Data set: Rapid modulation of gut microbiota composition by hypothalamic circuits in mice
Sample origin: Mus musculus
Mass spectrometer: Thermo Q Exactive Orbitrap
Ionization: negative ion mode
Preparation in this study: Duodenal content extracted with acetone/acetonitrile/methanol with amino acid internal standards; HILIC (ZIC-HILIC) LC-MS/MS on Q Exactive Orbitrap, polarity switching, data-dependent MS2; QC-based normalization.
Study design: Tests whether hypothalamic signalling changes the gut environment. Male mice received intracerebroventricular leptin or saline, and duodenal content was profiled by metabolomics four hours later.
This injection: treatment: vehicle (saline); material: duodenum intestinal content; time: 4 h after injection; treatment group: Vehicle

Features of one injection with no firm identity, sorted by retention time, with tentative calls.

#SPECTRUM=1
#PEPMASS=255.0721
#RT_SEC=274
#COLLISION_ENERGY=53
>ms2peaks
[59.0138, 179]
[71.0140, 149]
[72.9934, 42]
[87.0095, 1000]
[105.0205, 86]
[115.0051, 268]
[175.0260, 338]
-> Best ion formula, uncertain: C8H15O9-. (p = 0.79) The spectrum may be mixed.
Fragment ions: m/z 87.0095 C3H3O3-; m/z 72.9934 C2HO3-; m/z 71.0140 C3H3O2-; m/z 59.0138 C2H3O2-

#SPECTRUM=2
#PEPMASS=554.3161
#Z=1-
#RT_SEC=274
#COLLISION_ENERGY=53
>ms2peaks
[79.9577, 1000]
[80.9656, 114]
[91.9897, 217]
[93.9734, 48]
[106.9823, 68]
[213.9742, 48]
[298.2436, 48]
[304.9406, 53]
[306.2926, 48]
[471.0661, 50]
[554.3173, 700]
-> Ion C29H48NO7S-, likely [M-H]- of C29H49NO7S; structure open. Class: Steroids and steroid derivatives. This scan alone may not settle the call. (p = 0.85).
Fragment ions: m/z 554.3173 precursor; m/z 80.9656 HO3S-

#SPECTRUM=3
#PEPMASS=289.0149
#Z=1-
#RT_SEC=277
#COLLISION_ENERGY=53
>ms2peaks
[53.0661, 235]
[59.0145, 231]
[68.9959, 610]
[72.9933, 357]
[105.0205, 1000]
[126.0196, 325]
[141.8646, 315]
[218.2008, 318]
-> Best ion formula, uncertain: C6H7F6O6-. Another ion of the same compound would help confirm this.

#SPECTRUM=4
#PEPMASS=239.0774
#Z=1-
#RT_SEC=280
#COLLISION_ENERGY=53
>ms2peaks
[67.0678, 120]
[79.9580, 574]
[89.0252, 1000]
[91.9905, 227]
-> Best ion formula, uncertain: C8H15O8-. This scan alone may not settle the call. (p = 0.72).
Fragment ions: m/z 89.0252 C3H5O3-

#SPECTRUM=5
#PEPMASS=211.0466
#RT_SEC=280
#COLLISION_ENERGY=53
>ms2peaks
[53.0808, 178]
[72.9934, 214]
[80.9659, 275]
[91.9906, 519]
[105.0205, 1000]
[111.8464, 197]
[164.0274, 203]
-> The ion at 105.0205 would be the monomer if this is a proton-bound dimer. By mass alone: 72.9934 C2HO3-. Formula candidates: C7H7N4O4- (score 0.34, explains 54%).

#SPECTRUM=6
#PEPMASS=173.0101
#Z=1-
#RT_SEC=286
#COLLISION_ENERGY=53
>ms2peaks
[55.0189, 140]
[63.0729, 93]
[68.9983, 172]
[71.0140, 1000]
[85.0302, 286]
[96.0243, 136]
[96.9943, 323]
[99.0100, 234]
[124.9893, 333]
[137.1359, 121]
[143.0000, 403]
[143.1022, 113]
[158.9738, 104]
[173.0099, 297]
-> [M-H]- of C6H6O6; a weak lead is Dehydroascorbic acid, O=C1OC(C(O)CO)C(=O)C1=O or something close to it.

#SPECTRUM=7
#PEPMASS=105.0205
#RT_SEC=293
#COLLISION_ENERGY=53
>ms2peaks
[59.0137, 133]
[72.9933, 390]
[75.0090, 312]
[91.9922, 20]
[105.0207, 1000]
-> Mass differences fit CH2O to 75.0090, CH4O to 72.9933. By mass alone: 75.0090 C2H3O3-, 72.9933 C2HO3-, 59.0137 C2H3O2-.

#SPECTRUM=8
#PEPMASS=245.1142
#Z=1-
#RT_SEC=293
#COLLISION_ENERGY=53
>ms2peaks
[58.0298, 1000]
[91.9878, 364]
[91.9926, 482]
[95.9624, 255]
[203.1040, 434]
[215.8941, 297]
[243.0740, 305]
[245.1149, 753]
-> Best ion formula, uncertain: C10H17N2O5-. This scan alone may not settle the call.

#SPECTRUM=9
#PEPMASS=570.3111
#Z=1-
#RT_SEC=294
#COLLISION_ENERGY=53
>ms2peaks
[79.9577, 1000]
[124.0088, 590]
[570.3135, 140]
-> Best ion formula, uncertain: C29H48NO8S-. (p = 0.64)

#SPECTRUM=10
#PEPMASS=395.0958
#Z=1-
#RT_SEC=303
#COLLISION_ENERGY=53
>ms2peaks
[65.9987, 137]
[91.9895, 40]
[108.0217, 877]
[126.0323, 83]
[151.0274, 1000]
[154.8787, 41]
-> No confident match or formula.

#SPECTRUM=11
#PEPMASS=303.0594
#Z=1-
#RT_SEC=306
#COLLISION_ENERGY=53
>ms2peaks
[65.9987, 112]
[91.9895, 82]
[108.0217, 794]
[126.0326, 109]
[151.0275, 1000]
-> The ion at 151.0275 would be the monomer if this is a proton-bound dimer. Formula candidates: C7H16N2O9P- (score 0.22, explains 77%).

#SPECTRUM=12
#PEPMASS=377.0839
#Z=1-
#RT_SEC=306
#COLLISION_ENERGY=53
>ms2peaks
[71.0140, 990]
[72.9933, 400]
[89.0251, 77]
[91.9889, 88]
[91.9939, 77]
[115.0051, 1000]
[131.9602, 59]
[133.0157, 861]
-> By mass alone: 72.9933 C2HO3-, 71.0140 C3H3O2-.

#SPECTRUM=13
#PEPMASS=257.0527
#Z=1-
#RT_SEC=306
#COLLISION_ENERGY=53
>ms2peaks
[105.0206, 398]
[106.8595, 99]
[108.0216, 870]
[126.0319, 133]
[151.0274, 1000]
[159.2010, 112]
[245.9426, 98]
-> Formula candidates: C8H9N4O6- (score 0.89, explains 66%). If right, neutral C8H10N4O6, [M-H]-. Under C8H9N4O6-: fragments: 126.0319 C4H4N3O2-, 105.0206 C4HN4-.

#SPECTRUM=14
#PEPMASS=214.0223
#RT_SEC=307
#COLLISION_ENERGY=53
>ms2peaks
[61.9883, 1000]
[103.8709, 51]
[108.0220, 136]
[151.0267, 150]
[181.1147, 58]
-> Best ion formula, uncertain: C5H4N5O5-. (p = 0.78)

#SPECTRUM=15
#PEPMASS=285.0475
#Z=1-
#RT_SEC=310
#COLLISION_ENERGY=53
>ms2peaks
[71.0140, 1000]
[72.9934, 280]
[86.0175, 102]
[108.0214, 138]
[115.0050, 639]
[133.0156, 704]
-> By mass alone: 72.9934 C2HO3-, 71.0140 C3H3O2-.

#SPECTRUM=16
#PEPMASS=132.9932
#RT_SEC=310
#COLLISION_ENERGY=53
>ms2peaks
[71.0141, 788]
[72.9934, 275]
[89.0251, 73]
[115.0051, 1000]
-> By mass alone: 71.0141 C3H3O2-. The spectrum may be mixed.

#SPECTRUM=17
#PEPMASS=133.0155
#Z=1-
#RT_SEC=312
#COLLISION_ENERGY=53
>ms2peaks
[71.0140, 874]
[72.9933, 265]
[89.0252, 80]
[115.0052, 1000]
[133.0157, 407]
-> Best ion formula, uncertain: C5HN4O-. This scan alone may not settle the call.

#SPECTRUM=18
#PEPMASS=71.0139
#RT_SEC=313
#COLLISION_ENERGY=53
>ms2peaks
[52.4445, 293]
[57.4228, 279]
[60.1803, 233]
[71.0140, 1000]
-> Best ion formula, uncertain: C3H3O2-. May be an in-source fragment.

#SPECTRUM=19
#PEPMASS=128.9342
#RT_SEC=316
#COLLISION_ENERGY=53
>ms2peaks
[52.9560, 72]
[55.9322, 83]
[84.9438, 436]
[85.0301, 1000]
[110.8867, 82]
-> Reads as inorganic or metal-containing ion. (p = 0.65) The spectrum may be mixed.
